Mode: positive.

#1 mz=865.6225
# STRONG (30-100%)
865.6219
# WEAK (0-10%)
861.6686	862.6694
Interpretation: Tentative composition C44H90NaO14+. This ion alone may not settle the call. RT = 8.2 min

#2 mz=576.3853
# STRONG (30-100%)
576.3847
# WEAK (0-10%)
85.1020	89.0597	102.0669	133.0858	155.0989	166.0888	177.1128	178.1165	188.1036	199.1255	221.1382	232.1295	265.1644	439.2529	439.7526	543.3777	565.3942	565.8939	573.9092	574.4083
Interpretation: By mass alone: 89.0597 C4H9O2+. Often a marker: 89.0597 (polyethylene glycol unit); isomers are possible. Formula: undetermined. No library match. RT = 8.1 min

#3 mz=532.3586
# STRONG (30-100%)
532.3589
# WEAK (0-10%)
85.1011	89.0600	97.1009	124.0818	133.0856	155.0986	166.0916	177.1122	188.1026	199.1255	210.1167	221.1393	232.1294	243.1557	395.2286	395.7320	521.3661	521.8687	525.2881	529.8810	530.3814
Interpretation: By mass alone: 97.1009 C7H13+, 89.0600 C4H9O2+, 85.1011 C6H13+. Often a marker: 89.0600 (polyethylene glycol unit); isomers are possible. Formula: undetermined. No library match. RT = 8.1 min

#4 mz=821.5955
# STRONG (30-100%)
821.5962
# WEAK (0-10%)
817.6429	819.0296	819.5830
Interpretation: Tentative composition C42H86NaO13+. This ion alone may not settle the call. RT = 8.1 min

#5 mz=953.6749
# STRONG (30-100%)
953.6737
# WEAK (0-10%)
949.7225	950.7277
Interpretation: Tentative composition C48H98NaO16+. This ion alone may not settle the call. RT = 8.1 min

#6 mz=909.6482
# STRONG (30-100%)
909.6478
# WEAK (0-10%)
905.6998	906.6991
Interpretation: Tentative composition C46H94NaO15+. This ion alone may not settle the call. RT = 8.1 min

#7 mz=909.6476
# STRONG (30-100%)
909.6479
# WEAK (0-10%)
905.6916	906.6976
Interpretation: Tentative composition C46H94NaO15+. This ion alone may not settle the call. RT = 8.1 min

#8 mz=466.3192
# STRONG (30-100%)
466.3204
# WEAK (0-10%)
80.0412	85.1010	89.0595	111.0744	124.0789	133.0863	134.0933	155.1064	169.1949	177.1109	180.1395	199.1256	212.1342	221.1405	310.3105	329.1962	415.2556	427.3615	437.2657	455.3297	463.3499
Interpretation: By mass alone: 169.1949 C12H25+, 155.1064 C9H15O2+, 89.0595 C4H9O2+, 85.1010 C6H13+. Often a marker: 89.0595 (polyethylene glycol unit); isomers are possible. Formula: undetermined. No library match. RT = 8.2 min

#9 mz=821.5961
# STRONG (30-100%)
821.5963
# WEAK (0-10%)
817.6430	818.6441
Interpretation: Tentative composition C42H86NaO13+. This ion alone may not settle the call. RT = 8.2 min

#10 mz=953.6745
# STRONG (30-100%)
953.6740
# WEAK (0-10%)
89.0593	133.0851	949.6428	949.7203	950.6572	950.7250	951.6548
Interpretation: Tentative composition C48H98NaO16+. This ion alone may not settle the call. RT = 8.1 min

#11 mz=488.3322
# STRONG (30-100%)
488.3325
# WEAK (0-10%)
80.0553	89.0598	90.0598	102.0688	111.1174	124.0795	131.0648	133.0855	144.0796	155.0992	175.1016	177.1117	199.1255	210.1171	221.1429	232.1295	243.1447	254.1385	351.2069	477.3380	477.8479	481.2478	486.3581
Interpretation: By mass alone: 89.0598 C4H9O2+. Often a marker: 89.0598 (polyethylene glycol unit); isomers are possible. Formula: undetermined. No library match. RT = 8.1 min

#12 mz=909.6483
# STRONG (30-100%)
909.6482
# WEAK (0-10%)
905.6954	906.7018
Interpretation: Tentative composition C46H94NaO15+. This ion alone may not settle the call. RT = 8.1 min

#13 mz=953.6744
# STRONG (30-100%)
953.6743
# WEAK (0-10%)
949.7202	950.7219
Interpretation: Tentative composition C48H98NaO16+. This ion alone may not settle the call. RT = 8.1 min

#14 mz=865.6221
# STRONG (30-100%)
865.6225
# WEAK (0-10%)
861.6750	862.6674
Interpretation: Tentative composition C44H90NaO14+. This ion alone may not settle the call. RT = 8.1 min

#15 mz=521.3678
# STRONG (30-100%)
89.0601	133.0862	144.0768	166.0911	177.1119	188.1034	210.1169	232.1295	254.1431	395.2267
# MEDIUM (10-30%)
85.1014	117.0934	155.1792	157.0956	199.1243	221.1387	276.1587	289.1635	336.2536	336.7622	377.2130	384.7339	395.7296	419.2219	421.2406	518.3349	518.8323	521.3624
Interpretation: By mass alone: 155.1792 C11H23+, 89.0601 C4H9O2+, 85.1014 C6H13+. Often a marker: 89.0601 (polyethylene glycol unit); isomers are possible. Formula: undetermined. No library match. RT = 8.1 min

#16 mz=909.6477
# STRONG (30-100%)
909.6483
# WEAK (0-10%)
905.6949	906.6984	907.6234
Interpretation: Tentative composition C46H94NaO15+. This ion alone may not settle the call. RT = 8.1 min

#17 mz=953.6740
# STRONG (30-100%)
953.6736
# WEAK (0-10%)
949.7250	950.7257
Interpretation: Tentative composition C48H98NaO16+. This ion alone may not settle the call. RT = 8.1 min

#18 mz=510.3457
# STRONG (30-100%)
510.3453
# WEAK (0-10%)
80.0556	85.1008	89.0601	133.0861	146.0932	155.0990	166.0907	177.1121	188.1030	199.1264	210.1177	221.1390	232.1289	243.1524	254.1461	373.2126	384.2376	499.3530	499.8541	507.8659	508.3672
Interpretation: Tentative composition C25H54NO5P2+. This scan alone may not settle the call. RT = 8.1 min

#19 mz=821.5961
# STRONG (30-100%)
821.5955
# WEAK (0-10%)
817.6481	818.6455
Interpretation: Tentative composition C42H86NaO13+. This ion alone may not settle the call. RT = 8.2 min
